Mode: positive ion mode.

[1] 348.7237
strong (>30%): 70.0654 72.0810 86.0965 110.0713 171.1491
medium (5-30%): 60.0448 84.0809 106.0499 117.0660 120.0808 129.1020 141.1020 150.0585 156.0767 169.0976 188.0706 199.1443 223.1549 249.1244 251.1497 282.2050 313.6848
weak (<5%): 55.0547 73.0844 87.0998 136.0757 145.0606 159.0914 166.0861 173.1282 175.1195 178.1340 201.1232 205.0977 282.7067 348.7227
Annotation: Small ions: 141.1020 C7H13N2O+, 129.1020 C6H13N2O+, 120.0808 C8H10N+, 117.0660 C4H9N2O2+, 110.0713 C5H8N3+, 106.0499 C3H8NO3+, 86.0965 C5H12N+, 84.0809 C5H10N+, 72.0810 C4H10N+, 70.0654 C4H8N+, 60.0448 C2H6NO+. Formula: undetermined. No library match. RT 1.5 min.

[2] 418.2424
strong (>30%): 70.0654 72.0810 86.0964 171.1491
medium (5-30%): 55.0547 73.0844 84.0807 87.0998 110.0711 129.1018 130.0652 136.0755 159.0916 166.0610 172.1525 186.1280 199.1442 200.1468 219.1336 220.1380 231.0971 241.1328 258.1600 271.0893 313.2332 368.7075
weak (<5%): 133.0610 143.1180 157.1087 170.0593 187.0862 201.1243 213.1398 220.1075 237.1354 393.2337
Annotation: Small ions: 171.1491 C9H19N2O+, 159.0916 C10H11N2+, 136.0755 C8H10NO+, 130.0652 C9H8N+, 129.1018 C6H13N2O+, 110.0711 C5H8N3+, 86.0964 C5H12N+, 84.0807 C5H10N+, 72.0810 C4H10N+, 70.0654 C4H8N+, 55.0547 C4H7+. Formula: undetermined. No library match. RT 1.6 min.

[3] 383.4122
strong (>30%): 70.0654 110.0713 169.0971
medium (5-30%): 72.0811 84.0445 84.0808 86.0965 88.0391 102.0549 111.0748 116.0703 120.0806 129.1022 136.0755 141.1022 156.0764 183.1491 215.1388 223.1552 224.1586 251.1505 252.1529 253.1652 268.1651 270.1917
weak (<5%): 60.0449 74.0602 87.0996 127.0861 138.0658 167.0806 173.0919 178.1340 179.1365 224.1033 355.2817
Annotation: Small ions: 169.0971 C8H13N2O2+, 156.0764 C6H10N3O2+, 141.1022 C7H13N2O+, 136.0755 C8H10NO+, 129.1022 C6H13N2O+, 120.0806 C8H10N+, 116.0703 C5H10NO2+, 110.0713 C5H8N3+, 102.0549 C4H8NO2+, 88.0391 C3H6NO2+, 86.0965 C5H12N+, 84.0808 C5H10N+, 84.0445 C4H6NO+, 72.0811 C4H10N+, 70.0654 C4H8N+. Formula: undetermined. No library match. RT 1.6 min.

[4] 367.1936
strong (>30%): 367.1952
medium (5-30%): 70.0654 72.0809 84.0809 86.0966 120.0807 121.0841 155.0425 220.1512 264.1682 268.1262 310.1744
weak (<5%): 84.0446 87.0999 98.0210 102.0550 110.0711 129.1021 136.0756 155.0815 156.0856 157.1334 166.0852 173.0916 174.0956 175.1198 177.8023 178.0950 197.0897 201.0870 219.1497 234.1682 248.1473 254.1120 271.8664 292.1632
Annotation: Small ions: 173.0916 C7H13N2O3+, 157.1334 C8H17N2O+, 155.0815 C7H11N2O2+, 136.0756 C8H10NO+, 129.1021 C6H13N2O+, 120.0807 C8H10N+, 110.0711 C5H8N3+, 102.0550 C4H8NO2+, 86.0966 C5H12N+, 84.0809 C5H10N+, 84.0446 C4H6NO+, 72.0809 C4H10N+, 70.0654 C4H8N+. Candidate ion formulas, none certain: C12H27N6O7+, score 0.18. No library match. RT 1.6 min.

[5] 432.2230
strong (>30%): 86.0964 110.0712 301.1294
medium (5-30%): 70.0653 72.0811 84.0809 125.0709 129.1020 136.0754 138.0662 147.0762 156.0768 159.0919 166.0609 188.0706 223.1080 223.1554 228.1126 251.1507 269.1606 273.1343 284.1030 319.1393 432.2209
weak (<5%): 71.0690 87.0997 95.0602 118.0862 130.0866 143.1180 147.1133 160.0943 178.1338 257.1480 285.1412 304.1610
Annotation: Best ion formula, uncertain: C20H34NO9+. This scan alone may not settle the call. RT 1.6 min.

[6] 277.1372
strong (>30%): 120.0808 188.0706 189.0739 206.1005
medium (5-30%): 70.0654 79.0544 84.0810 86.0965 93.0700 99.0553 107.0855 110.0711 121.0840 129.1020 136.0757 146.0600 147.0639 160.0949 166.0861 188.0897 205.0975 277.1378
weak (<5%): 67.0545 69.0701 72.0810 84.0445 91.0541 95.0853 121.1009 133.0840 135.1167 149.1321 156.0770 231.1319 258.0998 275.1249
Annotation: Candidate ion formulas, none certain: C15H21N2OS+, score 0.51. Top candidate: [M+H]+ of C15H20N2OS. If C15H21N2OS+: fragments: 206.1005 C12H16NS+, 189.0739 C12H13S+, 146.0600 C9H8NO+, 136.0757 C8H10NO+, 129.1020 C6H13N2O+, 120.0808 C8H10N+, 107.0855 C8H11+, 99.0553 C4H7N2O+, 95.0853 C7H11+, 93.0700 C7H9+, 86.0965 C5H12N+, 84.0810 C5H10N+, 84.0445 C4H6NO+, 79.0544 C6H7+, 72.0810 C4H10N+, 70.0654 C4H8N+, 67.0545 C5H7+. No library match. RT 1.6 min.

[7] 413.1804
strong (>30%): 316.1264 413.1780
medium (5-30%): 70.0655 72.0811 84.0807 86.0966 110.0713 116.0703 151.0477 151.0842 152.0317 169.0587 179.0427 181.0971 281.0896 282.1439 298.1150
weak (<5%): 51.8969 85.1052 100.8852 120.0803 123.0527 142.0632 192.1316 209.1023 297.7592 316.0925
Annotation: Small ions: 116.0703 C5H10NO2+, 110.0713 C5H8N3+, 86.0966 C5H12N+, 84.0807 C5H10N+, 72.0811 C4H10N+, 70.0655 C4H8N+. Formula: undetermined. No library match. RT 1.6 min.

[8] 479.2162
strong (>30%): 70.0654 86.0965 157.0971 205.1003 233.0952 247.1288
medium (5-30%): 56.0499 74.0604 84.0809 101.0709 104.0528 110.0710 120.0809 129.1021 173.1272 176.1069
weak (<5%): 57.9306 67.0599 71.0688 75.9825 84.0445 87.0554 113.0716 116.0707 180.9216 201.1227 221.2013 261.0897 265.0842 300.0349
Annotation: Best ion formula, uncertain: C19H35N4O8S+. RT 1.7 min.
Annotated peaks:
  261.0897 C10H17N2O4S+
  247.1288 C10H19N2O5+
  176.1069 C11H14NO+
  157.0971 C7H13N2O2+
  129.1021 C6H13N2O+
  120.0809 C8H10N+
  110.0710 C5H8N3+
  104.0528 C4H10NS+
  101.0709 C4H9N2O+
  87.0554 C3H7N2O+
  86.0965 C5H12N+
  84.0809 C5H10N+
  84.0445 C4H6NO+
  74.0604 C3H8NO+
  70.0654 C4H8N+
  56.0499 C3H6N+

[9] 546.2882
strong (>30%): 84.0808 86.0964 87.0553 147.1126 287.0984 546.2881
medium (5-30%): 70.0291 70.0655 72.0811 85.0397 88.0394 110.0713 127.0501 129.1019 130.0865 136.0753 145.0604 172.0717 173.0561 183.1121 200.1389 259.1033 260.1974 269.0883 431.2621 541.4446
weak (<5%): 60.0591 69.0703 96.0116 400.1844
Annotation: Best ion formula, uncertain: C22H40N7O9+. RT 1.7 min.
Annotated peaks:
  546.2881 C22H40N7O9+ precursor
  431.2621 C18H35N6O6+
  287.0984 C10H15N4O6+
  269.0883 C10H13N4O5+
  260.1974 C12H26N3O3+
  200.1389 C9H18N3O2+
  183.1121 C9H15N2O2+
  172.0717 C6H10N3O3+
  147.1126 C6H15N2O2+
  145.0604 C5H9N2O3+
  136.0753 C8H10NO+
  130.0865 C6H12NO2+
  129.1019 C6H13N2O+
  127.0501 C5H7N2O2+
  110.0713 C5H8N3+
  88.0394 C3H6NO2+
  87.0553 C3H7N2O+
  86.0964 C5H12N+
  85.0397 C3H5N2O+
  84.0808 C5H10N+
  72.0811 C4H10N+
  70.0655 C4H8N+
  70.0291 C3H4NO+
  69.0703 C5H9+

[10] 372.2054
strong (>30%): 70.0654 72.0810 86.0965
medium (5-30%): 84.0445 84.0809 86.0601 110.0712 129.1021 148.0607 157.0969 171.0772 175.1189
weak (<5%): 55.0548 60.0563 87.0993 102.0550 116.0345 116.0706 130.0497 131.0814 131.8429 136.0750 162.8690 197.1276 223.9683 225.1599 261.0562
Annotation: Small ions: 157.0969 C7H13N2O2+, 148.0607 C5H10NO4+, 129.1021 C6H13N2O+, 110.0712 C5H8N3+, 86.0965 C5H12N+, 86.0601 C4H8NO+, 84.0809 C5H10N+, 84.0445 C4H6NO+, 72.0810 C4H10N+, 70.0654 C4H8N+. Formula: undetermined. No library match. RT 1.7 min.

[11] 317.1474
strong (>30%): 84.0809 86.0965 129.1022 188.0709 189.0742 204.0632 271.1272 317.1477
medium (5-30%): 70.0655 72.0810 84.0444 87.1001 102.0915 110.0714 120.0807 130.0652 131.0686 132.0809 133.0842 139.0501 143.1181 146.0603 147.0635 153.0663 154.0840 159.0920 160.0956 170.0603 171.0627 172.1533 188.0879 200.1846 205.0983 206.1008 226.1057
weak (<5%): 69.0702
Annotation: Likely H-Tyr-Leu-OH, CC(C)CC(NC(=O)C(N)Cc1ccc(O)cc1)C(=O)O or a close isomer (C15H22N2O4, [M+Na]+). Likely class: Carboxylic acids and derivatives. This ion alone may not settle the call. RT 1.7 min.
Annotated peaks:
  317.1477 C15H22N2NaO4+ precursor
  226.1057 C9H17NNaO4+
  204.0632 C9H11NNaO3+
  188.0709 C11H10NO2+
  171.0627 C6H12NaO4+
  170.0603 C11H8NO+
  159.0920 C10H11N2+
  154.0840 C6H13NNaO2+
  153.0663 C7H9N2O2+
  146.0603 C9H8NO+
  143.1181 C7H15N2O+
  139.0501 C6H7N2O2+
  132.0809 C9H10N+
  130.0652 C9H8N+
  129.1022 C6H13N2O+
  120.0807 C8H10N+
  102.0915 C5H12NO+
  86.0965 C5H12N+
  84.0809 C5H10N+
  84.0444 C4H6NO+
  72.0810 C4H10N+
  70.0655 C4H8N+
  69.0702 C5H9+

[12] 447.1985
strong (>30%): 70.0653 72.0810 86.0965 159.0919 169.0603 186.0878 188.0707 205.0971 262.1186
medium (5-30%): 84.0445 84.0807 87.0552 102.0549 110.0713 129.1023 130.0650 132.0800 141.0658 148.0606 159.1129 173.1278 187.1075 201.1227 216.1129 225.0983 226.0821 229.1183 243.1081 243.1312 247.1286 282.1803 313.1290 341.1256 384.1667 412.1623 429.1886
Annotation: Likely formula C20H26N6O6 ([M+H]+, ion C20H27N6O6+). RT 1.8 min.
Annotated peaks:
  429.1886 C20H25N6O5+
  412.1623 C20H22N5O5+
  384.1667 C19H22N5O4+
  313.1290 C16H17N4O3+
  282.1803 C14H24N3O3+
  262.1186 C13H16N3O3+
  247.1286 C10H19N2O5+
  243.1081 C9H15N4O4+
  229.1183 C10H17N2O4+
  226.0821 C9H12N3O4+
  225.0983 C9H13N4O3+
  216.1129 C12H14N3O+
  205.0971 C11H13N2O2+
  201.1227 C9H17N2O3+
  188.0707 C11H10NO2+
  187.1075 C8H15N2O3+
  186.0878 C7H12N3O3+
  173.1278 C8H17N2O2+
  169.0603 C7H9N2O3+
  159.1129 C7H15N2O2+
  159.0919 C10H11N2+
  148.0606 C5H10NO4+
  141.0658 C6H9N2O2+
  132.0800 C9H10N+
  130.0650 C9H8N+
  129.1023 C6H13N2O+
  110.0713 C5H8N3+
  102.0549 C4H8NO2+
  87.0552 C3H7N2O+
  86.0965 C5H12N+
  84.0807 C5H10N+
  84.0445 C4H6NO+
  72.0810 C4H10N+
  70.0653 C4H8N+

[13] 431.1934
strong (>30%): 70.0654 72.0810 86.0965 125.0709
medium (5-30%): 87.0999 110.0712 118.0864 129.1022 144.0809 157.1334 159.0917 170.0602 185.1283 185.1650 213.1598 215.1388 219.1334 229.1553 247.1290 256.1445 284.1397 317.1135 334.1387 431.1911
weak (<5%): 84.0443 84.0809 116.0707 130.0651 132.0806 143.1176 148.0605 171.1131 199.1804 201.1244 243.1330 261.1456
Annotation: Best ion formula, uncertain: C21H27N4O6+. RT 1.8 min.
Annotated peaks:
  431.1911 C21H27N4O6+ precursor
  334.1387 C16H20N3O5+
  317.1135 C16H17N2O5+
  284.1397 C16H18N3O2+
  256.1445 C15H18N3O+
  247.1290 C10H19N2O5+
  243.1330 C11H19N2O4+
  229.1553 C11H21N2O3+
  219.1334 C9H19N2O4+
  215.1388 C10H19N2O3+
  213.1598 C11H21N2O2+
  185.1650 C10H21N2O+
  185.1283 C9H17N2O2+
  171.1131 C8H15N2O2+
  170.0602 C11H8NO+
  159.0917 C10H11N2+
  157.1334 C8H17N2O+
  148.0605 C5H10NO4+
  144.0809 C10H10N+
  143.1176 C7H15N2O+
  130.0651 C9H8N+
  129.1022 C6H13N2O+
  125.0709 C6H9N2O+
  118.0864 C5H12NO2+
  116.0707 C5H10NO2+
  110.0712 C5H8N3+
  86.0965 C5H12N+
  84.0809 C5H10N+
  84.0443 C4H6NO+
  72.0810 C4H10N+
  70.0654 C4H8N+

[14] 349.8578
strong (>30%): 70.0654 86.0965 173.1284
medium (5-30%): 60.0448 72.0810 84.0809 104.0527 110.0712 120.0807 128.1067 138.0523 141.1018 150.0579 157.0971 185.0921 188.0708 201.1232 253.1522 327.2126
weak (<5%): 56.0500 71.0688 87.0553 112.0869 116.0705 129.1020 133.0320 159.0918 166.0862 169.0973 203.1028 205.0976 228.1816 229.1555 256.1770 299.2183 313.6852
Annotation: Small ions: 141.1018 C7H13N2O+, 128.1067 C7H14NO+, 120.0807 C8H10N+, 110.0712 C5H8N3+, 86.0965 C5H12N+, 84.0809 C5H10N+, 72.0810 C4H10N+, 70.0654 C4H8N+, 60.0448 C2H6NO+. Formula: undetermined. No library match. RT 1.8 min.

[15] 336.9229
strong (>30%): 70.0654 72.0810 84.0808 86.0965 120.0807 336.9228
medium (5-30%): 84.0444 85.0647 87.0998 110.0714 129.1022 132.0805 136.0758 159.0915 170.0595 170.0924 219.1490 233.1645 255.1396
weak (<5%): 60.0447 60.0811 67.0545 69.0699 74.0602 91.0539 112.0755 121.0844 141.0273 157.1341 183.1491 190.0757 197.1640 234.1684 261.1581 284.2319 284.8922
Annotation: Small ions: 136.0758 C8H10NO+, 132.0805 C9H10N+, 129.1022 C6H13N2O+, 120.0807 C8H10N+, 110.0714 C5H8N3+, 86.0965 C5H12N+, 85.0647 C5H9O+, 84.0808 C5H10N+, 84.0444 C4H6NO+, 72.0810 C4H10N+, 70.0654 C4H8N+. Formula: undetermined. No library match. RT 1.9 min.

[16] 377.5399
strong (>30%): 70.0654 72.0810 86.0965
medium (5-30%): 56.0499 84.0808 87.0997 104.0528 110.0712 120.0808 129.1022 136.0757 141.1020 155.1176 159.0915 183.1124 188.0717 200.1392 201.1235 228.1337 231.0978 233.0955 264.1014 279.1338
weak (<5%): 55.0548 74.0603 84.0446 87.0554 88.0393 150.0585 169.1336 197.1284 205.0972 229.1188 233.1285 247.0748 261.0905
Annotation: Small ions: 159.0915 C10H11N2+, 155.1176 C8H15N2O+, 141.1020 C7H13N2O+, 136.0757 C8H10NO+, 129.1022 C6H13N2O+, 120.0808 C8H10N+, 110.0712 C5H8N3+, 86.0965 C5H12N+, 84.0808 C5H10N+, 72.0810 C4H10N+, 70.0654 C4H8N+, 56.0499 C3H6N+. Formula: undetermined. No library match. RT 1.9 min.

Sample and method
Source given for the study: environmental samples
Instrument: Q Exactive
Sample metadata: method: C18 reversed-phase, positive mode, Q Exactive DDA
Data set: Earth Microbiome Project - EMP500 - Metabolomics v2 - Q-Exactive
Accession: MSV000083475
